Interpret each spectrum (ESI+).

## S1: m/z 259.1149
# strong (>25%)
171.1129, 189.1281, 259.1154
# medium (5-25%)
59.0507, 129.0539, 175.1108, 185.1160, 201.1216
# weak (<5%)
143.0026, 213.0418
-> Composition C10H20NaO6+; not identified further. Another ion of the same compound would help confirm this. Much of the strong signal is not assigned to this ion. Elutes at 497 s.

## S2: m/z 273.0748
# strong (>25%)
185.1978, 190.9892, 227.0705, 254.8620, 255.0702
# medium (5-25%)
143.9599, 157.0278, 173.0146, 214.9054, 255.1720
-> Ion formula probably C15H13O5+. Elutes at 516 s.

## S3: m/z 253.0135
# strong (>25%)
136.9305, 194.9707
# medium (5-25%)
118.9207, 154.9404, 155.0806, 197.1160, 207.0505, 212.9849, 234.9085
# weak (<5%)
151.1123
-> Reads as inorganic or metal-containing ion. Estimated probability 0.80. Elutes at 521 s.

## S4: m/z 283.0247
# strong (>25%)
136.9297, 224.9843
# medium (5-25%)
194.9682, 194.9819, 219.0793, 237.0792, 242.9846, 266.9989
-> Reads as inorganic or metal-containing ion. Estimated probability 0.80. Elutes at 521 s.

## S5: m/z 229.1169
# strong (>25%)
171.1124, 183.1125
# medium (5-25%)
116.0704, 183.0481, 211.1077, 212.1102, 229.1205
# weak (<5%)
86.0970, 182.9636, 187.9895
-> Ion C10H17N2O4+, likely [M+H]+ of C10H16N2O4; structure open. Estimated probability 0.90. Elutes at 533 s.
Assigned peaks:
116.0704: C5H10NO2+
171.1124: C8H15N2O2+ (C2H2O2 lost)
183.1125: C9H15N2O2+ (CH2O2 lost)
211.1077: C10H15N2O3+ (H2O lost)
229.1205: C10H17N2O4+ precursor

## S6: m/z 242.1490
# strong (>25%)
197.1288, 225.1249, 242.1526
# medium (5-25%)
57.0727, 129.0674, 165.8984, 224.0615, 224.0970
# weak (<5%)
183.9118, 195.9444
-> [M+H]+ of C11H19N3O3; a weak lead is CC(C)CC1NC(=O)C(CCC(N)=O)NC1=O or something close to it. Likely class: Carboxylic acids and derivatives. Estimated probability 0.66. Elutes at 535 s.
Candidates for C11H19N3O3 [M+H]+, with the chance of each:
CC(C)CC1NC(=O)C(CCC(N)=O)NC1=O 66%
other 34%
Assigned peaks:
129.0674: C5H9N2O2+
197.1288: C10H17N2O2+ (CH3NO lost)
225.1249: C11H17N2O3+ (NH3 lost)
242.1526: C11H20N3O3+ precursor

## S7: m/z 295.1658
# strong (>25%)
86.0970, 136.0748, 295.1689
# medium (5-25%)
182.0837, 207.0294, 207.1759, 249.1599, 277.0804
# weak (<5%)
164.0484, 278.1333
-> Ion C15H23N2O4+, likely [M+H]+ of C15H22N2O4; structure open. Likely class: Carboxylic acids and derivatives. Estimated probability 0.84. Elutes at 536 s.
Candidates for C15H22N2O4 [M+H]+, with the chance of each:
H-Tyr-Ile-OH, CCC(C)C(NC(=O)C(N)Cc1ccc(O)cc1)C(=O)O 19%
H-Tyr-Leu-OH, CC(C)CC(NC(=O)C(N)Cc1ccc(O)cc1)C(=O)O 8%
H-Leu-Tyr-OH, CC(C)CC(N)C(=O)NC(Cc1ccc(O)cc1)C(=O)O 5%
other 68%
Assigned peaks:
86.0970: C5H12N+
136.0748: C8H10NO+
207.1759: C14H23O+ (CN2O3 lost)
249.1599: C14H21N2O2+ (CH2O2 lost)
295.1689: C15H23N2O4+ precursor

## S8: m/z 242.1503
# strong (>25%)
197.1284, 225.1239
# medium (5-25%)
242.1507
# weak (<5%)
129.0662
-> [M+H]+ of C11H19N3O3; probably CC(C)CC1NC(=O)C(CCC(N)=O)NC1=O or a near isomer. Likely class: Carboxylic acids and derivatives. Estimated probability 0.72. Elutes at 560 s.
Candidates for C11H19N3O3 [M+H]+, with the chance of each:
CC(C)CC1NC(=O)C(CCC(N)=O)NC1=O 72%
other 28%
Assigned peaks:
197.1284: C10H17N2O2+ (CH3NO lost)
225.1239: C11H17N2O3+ (NH3 lost)
242.1507: C11H20N3O3+ precursor

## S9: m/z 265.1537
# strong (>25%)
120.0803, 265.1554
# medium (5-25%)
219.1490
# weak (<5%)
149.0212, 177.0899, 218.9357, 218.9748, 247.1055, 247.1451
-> Ion formula probably C14H21N2O3+. Estimated probability 0.74. Elutes at 572 s.
Assigned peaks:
120.0803: C8H10N+
219.1490: C13H19N2O+ (CH2O2 lost)
265.1554: C14H21N2O3+ precursor

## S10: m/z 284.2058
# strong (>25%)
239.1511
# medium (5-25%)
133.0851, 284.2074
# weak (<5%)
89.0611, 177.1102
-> Ion formula probably C12H30NO6+. Estimated probability 0.68. Elutes at 575 s.
Assigned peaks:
133.0851: C6H13O3+
239.1511: C10H23O6+ (C2H7N lost)
284.2074: C12H30NO6+ precursor

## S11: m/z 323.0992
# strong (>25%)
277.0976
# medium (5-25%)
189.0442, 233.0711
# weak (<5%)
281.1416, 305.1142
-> Reads as metal adduct ion. Estimated probability 0.70. Elutes at 577 s.

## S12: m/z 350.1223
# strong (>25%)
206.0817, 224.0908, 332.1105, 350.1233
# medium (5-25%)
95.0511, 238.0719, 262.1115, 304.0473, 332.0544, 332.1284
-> Ion C17H20NO7+, likely [M+H]+ of C17H19NO7; structure open. Estimated probability 0.79. Elutes at 600 s.
Assigned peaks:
95.0511: C6H7O+
206.0817: C11H12NO3+
224.0908: C11H14NO4+
238.0719: C11H12NO5+
332.1105: C17H18NO6+ (H2O lost)
350.1233: C17H20NO7+ precursor

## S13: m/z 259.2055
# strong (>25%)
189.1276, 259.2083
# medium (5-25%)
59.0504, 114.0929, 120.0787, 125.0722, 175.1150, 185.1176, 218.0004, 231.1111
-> Ion formula probably C18H27O+. Estimated probability 0.59. Elutes at 602 s.
Candidates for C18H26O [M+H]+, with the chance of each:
Versalide, CCc1cc2c(cc1C(C)=O)C(C)(C)CCC2(C)C 38%
other 62%
Assigned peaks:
59.0504: C3H7O+
189.1276: C13H17O+ (C5H10 lost)
259.2083: C18H27O+ precursor

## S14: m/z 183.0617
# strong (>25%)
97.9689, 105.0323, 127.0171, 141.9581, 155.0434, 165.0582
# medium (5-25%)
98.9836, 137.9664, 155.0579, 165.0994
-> Ion formula probably C7H12NaO4+. Elutes at 608 s.

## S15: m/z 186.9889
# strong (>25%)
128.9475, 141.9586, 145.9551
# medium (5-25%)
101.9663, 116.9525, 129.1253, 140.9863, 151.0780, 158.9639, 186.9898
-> Reads as inorganic or metal-containing ion. Estimated probability 0.80. Elutes at 608 s.

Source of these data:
Organism: Aspergillus sydowii
Acquired on: TripleTOF 5600
Study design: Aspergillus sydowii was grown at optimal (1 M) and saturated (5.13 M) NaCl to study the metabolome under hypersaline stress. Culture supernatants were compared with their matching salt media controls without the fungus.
Run details: material: culture supernatant; method: TripleTOF 5600+ positive, Phenyl-Hexyl nanoLC; time: 4 days; treatment: 5.13 M NaCl; strain: EXF-12860
Study: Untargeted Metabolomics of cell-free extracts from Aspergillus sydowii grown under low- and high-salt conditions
